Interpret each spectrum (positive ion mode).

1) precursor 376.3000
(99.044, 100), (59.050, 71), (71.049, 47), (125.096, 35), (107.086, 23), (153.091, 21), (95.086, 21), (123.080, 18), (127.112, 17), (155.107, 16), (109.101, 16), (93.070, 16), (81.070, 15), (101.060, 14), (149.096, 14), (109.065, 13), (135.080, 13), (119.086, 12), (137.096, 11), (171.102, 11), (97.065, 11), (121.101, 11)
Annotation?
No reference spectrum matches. No confident formula. Small ions: 121.101 C9H13+, 119.086 C9H11+, 109.101 C8H13+, 107.086 C8H11+, 95.086 C7H11+, 93.070 C7H9+, 81.070 C6H9+, 71.049 C4H7O+, 59.050 C3H7O+. Retention time: 3.0 min.

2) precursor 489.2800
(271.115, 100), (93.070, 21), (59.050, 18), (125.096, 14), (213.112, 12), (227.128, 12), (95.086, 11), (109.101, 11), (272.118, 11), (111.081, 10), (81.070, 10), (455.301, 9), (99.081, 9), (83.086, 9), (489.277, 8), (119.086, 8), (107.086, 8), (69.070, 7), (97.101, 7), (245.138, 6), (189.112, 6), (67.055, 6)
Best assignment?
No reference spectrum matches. Tentative formulas, best first: C23H41N2O9+, score 0.14. Small ions: 119.086 C9H11+, 109.101 C8H13+, 107.086 C8H11+, 97.101 C7H13+, 95.086 C7H11+, 93.070 C7H9+, 83.086 C6H11+, 81.070 C6H9+, 69.070 C5H9+, 67.055 C5H7+, 59.050 C3H7O+. Retention time: 4.0 min.

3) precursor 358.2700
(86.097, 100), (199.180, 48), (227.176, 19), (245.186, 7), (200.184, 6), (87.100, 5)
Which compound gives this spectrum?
Likely formula C18H35N3O4 ([M+H]+, ion C18H36N3O4+). Retention time: 2.3 min.
Peak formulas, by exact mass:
86.097 C5H12N+
199.180 C11H23N2O+
227.176 C12H23N2O2+
245.186 C12H25N2O3+
Chance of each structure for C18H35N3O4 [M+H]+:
Leu-leu-leu, CC(C)CC(N)C(=O)NC(CC(C)C)C(=O)NC(CC(C)C)C(=O)O (0.15)
Ile-Ile-Ile, CCC(C)C(N)C(=O)NC(C(=O)NC(C(=O)O)C(C)CC)C(C)CC (0.04)
other (0.81)

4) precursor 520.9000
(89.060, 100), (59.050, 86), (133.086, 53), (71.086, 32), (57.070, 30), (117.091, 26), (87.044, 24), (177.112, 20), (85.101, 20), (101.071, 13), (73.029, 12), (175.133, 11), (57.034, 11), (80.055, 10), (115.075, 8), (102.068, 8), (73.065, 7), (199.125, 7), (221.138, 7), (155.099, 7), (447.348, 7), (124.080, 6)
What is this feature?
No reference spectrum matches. No confident formula. Small ions: 101.071 C4H9N2O+, 89.060 C4H9O2+, 87.044 C4H7O2+, 85.101 C6H13+, 73.065 C4H9O+, 73.029 C3H5O2+, 71.086 C5H11+, 59.050 C3H7O+, 57.070 C4H9+, 57.034 C3H5O+. Often a marker: 89.060 (polyethylene glycol unit); isomers are possible. Retention time: 4.8 min.

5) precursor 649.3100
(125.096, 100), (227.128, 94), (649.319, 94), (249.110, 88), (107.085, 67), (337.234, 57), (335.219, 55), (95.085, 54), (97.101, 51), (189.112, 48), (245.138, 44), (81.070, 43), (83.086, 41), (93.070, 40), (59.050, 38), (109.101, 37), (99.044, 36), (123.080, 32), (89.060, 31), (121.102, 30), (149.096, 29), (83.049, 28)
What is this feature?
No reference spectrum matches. No confident formula. Small ions: 121.102 C9H13+, 109.101 C8H13+, 107.085 C8H11+, 97.101 C7H13+, 95.085 C7H11+, 93.070 C7H9+, 89.060 C4H9O2+, 83.086 C6H11+, 81.070 C6H9+, 59.050 C3H7O+. Often a marker: 89.060 (polyethylene glycol unit); isomers are possible. Retention time: 3.8 min.

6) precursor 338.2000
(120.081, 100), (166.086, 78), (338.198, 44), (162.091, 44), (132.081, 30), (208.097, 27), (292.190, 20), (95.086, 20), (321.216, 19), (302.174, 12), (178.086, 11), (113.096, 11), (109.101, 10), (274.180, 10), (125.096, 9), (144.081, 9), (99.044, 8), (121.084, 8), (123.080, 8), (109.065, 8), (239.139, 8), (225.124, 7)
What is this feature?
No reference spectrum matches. Tentative formulas, best first: C15H32NO5S+, score 0.08. Small ions: 144.081 C10H10N+, 132.081 C9H10N+, 120.081 C8H10N+, 109.101 C8H13+, 95.086 C7H11+. Often a marker: 120.081 (phenylalanine immonium); isomers are possible. Retention time: 2.4 min.

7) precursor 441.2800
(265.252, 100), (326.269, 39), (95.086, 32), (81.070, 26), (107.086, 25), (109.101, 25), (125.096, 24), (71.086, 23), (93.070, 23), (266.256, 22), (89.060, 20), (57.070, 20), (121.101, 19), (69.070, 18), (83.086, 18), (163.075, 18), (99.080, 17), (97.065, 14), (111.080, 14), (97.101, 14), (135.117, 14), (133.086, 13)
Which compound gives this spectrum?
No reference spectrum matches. No confident formula. Small ions: 135.117 C10H15+, 121.101 C9H13+, 109.101 C8H13+, 107.086 C8H11+, 97.101 C7H13+, 95.086 C7H11+, 93.070 C7H9+, 89.060 C4H9O2+, 83.086 C6H11+, 81.070 C6H9+, 71.086 C5H11+, 69.070 C5H9+, 57.070 C4H9+. Often a marker: 89.060 (polyethylene glycol unit); isomers are possible. Retention time: 4.1 min.

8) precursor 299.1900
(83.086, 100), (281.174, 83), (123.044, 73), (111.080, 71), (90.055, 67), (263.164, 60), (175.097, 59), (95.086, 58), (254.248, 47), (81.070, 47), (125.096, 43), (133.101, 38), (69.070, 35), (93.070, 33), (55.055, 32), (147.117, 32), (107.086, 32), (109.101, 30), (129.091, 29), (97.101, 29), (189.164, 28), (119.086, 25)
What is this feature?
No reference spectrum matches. No confident formula. Small ions: 147.117 C11H15+, 133.101 C10H13+, 119.086 C9H11+, 109.101 C8H13+, 107.086 C8H11+, 97.101 C7H13+, 95.086 C7H11+, 93.070 C7H9+, 90.055 C3H8NO2+, 83.086 C6H11+, 81.070 C6H9+, 69.070 C5H9+, 55.055 C4H7+. Retention time: 3.2 min.

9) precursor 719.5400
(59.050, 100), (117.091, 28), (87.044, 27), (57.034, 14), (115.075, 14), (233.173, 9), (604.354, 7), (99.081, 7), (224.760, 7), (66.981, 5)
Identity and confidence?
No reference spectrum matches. No confident formula. Small ions: 87.044 C4H7O2+, 59.050 C3H7O+, 57.034 C3H5O+. Retention time: 5.9 min.

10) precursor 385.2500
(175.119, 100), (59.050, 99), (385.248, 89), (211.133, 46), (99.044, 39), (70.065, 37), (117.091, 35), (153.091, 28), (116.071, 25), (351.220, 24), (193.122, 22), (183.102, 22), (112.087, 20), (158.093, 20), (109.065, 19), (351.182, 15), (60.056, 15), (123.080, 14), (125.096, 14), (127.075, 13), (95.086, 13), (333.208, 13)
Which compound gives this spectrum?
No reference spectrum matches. Tentative formulas, best first: C23H33N2O3+, score 0.18. Small ions: 116.071 C5H10NO2+, 95.086 C7H11+, 70.065 C4H8N+, 59.050 C3H7O+. Often a marker: 70.065 (proline immonium); isomers are possible. Retention time: 2.6 min.

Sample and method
Species: Homo sapiens
MS platform: Q Exactive
Method: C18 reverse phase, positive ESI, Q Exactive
Time: day 6
Extract: ethanol-water (9:1)
Material: oral cavity swab
Accession: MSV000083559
